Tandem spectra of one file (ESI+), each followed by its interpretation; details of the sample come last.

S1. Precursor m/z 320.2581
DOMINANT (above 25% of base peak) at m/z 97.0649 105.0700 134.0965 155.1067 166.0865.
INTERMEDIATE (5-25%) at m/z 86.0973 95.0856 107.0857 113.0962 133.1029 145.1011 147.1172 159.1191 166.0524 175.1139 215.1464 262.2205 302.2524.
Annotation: Ranked ion formulas (unconfirmed): C20H34NO2+ 0.58. If C20H34NO2+: fragments: 166.0865 C9H12NO2+, 155.1067 C9H15O2+, 147.1172 C11H15+, 145.1011 C11H13+, 134.0965 C9H12N+, 113.0962 C7H13O+, 107.0857 C8H11+, 105.0700 C8H9+, 97.0649 C6H9O+, 95.0856 C7H11+, 86.0973 C5H12N+. RT = 188 s

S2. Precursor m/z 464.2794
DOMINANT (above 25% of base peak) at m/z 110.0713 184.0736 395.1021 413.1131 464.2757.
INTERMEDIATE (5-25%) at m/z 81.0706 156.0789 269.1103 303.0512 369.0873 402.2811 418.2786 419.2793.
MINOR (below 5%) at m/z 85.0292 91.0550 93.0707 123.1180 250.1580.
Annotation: Fragments with one fitting formula: 93.0707 C7H9+, 91.0550 C7H7+, 85.0292 C4H5O2+, 81.0706 C6H9+. RT = 191 s

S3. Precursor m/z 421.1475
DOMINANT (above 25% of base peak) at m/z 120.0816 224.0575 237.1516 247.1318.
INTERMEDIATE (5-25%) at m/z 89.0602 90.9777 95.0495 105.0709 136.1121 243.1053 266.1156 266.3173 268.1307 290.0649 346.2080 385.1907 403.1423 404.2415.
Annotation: Fragments with one fitting formula: 136.1121 C9H14N+, 120.0816 C8H10N+, 105.0709 C8H9+, 95.0495 C6H7O+, 89.0602 C4H9O2+. RT = 194 s

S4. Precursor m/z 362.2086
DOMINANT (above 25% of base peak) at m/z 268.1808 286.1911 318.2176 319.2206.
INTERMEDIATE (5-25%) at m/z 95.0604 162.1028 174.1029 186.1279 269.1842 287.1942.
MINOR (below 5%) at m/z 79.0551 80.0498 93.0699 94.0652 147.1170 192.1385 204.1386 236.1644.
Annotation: Mass differences fit CO2 to 318.2176. Fragments with one fitting formula: 95.0604 C5H7N2+. RT = 196 s

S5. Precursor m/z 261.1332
DOMINANT (above 25% of base peak) at m/z 90.9767 109.1015 [C8H13+] 133.1012 [C10H13+] 151.1121 [C10H15O+] 215.1275 [C11H19O4+ (CH2O2 lost)] 261.1314 [C12H21O6+ (precursor)].
INTERMEDIATE (5-25%) at m/z 81.0708 [C6H9+] 91.0552 [C7H7+] 105.0713 107.0864 [C8H11+] 121.1022 123.1173 [C9H15+] 161.0977 169.1242 175.1128 179.1078 [C11H15O2+ (CH6O4 lost)] 207.1402 214.1259.
Annotation: Best ion formula, uncertain: C12H21O6+. (p = 0.77). RT = 197 s

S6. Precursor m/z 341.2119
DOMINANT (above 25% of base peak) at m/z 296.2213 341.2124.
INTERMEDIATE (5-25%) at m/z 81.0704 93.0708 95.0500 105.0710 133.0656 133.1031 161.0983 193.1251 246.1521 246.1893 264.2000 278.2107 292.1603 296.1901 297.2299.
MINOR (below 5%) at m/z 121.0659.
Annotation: Ion formula C22H29O3+; adduct and structure open. This scan alone may not settle the call. Some main peaks are unassigned, so the spectrum may be mixed. RT = 197 s

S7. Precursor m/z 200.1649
DOMINANT (above 25% of base peak) at m/z 182.1542 [C11H20NO+ (H2O lost)].
INTERMEDIATE (5-25%) at m/z 95.0493 [C6H7O+] 112.0758 [C6H10NO+ (C5H12O lost)] 128.9509 131.9745 146.9615 158.9614 183.1575.
MINOR (below 5%) at m/z 86.0609 88.9686 100.0757 125.9625 135.9458 145.1012 149.9850 153.9560 159.9699 177.9824.
Annotation: Best ion formula, uncertain: C11H22NO2+. (p = 0.83). RT = 201 s

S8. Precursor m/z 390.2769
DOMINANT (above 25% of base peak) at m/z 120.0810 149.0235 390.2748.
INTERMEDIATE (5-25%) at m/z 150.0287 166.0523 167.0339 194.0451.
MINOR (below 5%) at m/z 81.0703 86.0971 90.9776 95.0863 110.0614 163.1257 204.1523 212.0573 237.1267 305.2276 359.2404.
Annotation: Ranked ion formulas (unconfirmed): C20H41NO4P+ 0.54. If right, neutral C20H40NO4P, [M+H]+. Fragments with one fitting formula: 120.0810 C8H10N+. RT = 202 s

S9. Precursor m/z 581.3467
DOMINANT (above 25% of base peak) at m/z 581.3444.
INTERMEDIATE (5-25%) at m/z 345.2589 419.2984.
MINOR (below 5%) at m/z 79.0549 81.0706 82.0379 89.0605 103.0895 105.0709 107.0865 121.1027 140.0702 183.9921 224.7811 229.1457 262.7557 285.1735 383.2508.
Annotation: Fragments with one fitting formula: 107.0865 C8H11+, 105.0709 C8H9+, 89.0605 C4H9O2+, 81.0706 C6H9+, 79.0549 C6H7+. RT = 208 s

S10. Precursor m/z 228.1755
DOMINANT (above 25% of base peak) at m/z 228.1749 [C16H22N+ (precursor)].
INTERMEDIATE (5-25%) at m/z 109.1014 [C8H13+] 147.1170 [C11H15+ (C5H7N lost)].
MINOR (below 5%) at m/z 81.0707 [C6H9+] 91.0547 [C7H7+] 93.0708 [C7H9+] 95.0865 [C7H11+] 111.0813 121.1026 123.1180 151.1128 163.9405 163.9668 165.1278 193.1249 209.1210 212.1447 [C15H18N+ (CH4 lost)] 213.1524 [C15H19N+•].
Annotation: Best ion formula, uncertain: C16H22N+. (p = 0.57). RT = 209 s

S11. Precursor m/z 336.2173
DOMINANT (above 25% of base peak) at m/z 336.2170 [C19H30NO4+ (precursor)].
INTERMEDIATE (5-25%) at m/z 105.0700 [C8H9+] 180.1019 [C10H14NO2+] 200.1435 [C14H18N+] 232.9279 250.9420 276.2003 304.1904 [C18H26NO3+ (CH4O lost)].
MINOR (below 5%) at m/z 79.0548 [C6H7+] 81.0707 [C6H9+] 93.0705 [C7H9+] 95.0862 [C7H11+] 114.0562 164.0336 [C8H6NO3+] 164.0725 173.1346 290.2163 305.1990 [C18H27NO3+•].
Annotation: Best ion formula, uncertain: C19H30NO4+. (p = 0.78). RT = 210 s

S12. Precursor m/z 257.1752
DOMINANT (above 25% of base peak) at m/z 81.0701 85.0650 93.0709 95.0856 107.0505 121.1012 135.1169 145.1014 147.1187 149.0981 163.1119 173.0986 181.1250 191.1071 227.1318 240.1964 241.1438 257.1779.
Annotation: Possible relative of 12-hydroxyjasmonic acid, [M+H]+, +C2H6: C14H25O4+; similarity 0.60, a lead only. Ranked ion formulas (unconfirmed): C14H25O4+ 0.23. Fragments with one fitting formula: 135.1169 C10H15+, 95.0856 C7H11+, 93.0709 C7H9+, 81.0701 C6H9+. RT = 210 s

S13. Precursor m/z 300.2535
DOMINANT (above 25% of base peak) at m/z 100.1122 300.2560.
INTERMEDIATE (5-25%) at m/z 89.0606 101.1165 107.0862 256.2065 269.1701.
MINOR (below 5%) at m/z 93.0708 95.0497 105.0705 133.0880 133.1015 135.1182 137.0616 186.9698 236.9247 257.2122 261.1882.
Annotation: Ranked ion formulas (unconfirmed): C17H34NO3+ 0.67. If right, neutral C17H33NO3, [M+H]+. If C17H34NO3+: assigned ions: 107.0862 C8H11+, 100.1122 C6H14N+. RT = 214 s

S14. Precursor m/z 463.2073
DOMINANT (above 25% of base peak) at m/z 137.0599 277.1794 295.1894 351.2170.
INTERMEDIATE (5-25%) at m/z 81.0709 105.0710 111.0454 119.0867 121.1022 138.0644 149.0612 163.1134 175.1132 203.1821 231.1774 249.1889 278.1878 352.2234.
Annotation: Fragments with one fitting formula: 105.0710 C8H9+, 81.0709 C6H9+. RT = 214 s

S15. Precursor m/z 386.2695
DOMINANT (above 25% of base peak) at m/z 100.0758 [C5H10NO+] 105.0700 [C8H9+] 107.0856 [C8H11+] 119.0869 138.0914 [C8H12NO+] 140.1069 [C8H14NO+] 143.0859 [C11H11+] 145.1012 [C11H13+] 152.1071 [C9H14NO+] 164.1091 165.0913 [C10H13O2+] 178.1227 [C11H16NO+] 221.1537 [C14H21O2+] 230.1788 299.2003 [C20H27O2+ (C4H9NO lost)] 300.2028 306.2058 [C18H28NO3+ (C6H8 lost)] 386.2691 [C24H36NO3+ (precursor)].
Annotation: Best ion formula, uncertain: C24H36NO3+. (p = 0.63). RT = 214 s

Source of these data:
Source: Zea mays
MS platform: Q-Exactive
Preparation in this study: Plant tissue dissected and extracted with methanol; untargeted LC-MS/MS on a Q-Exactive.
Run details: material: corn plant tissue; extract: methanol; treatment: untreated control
Data set: Corn-Bacillus Interaction V
Accession: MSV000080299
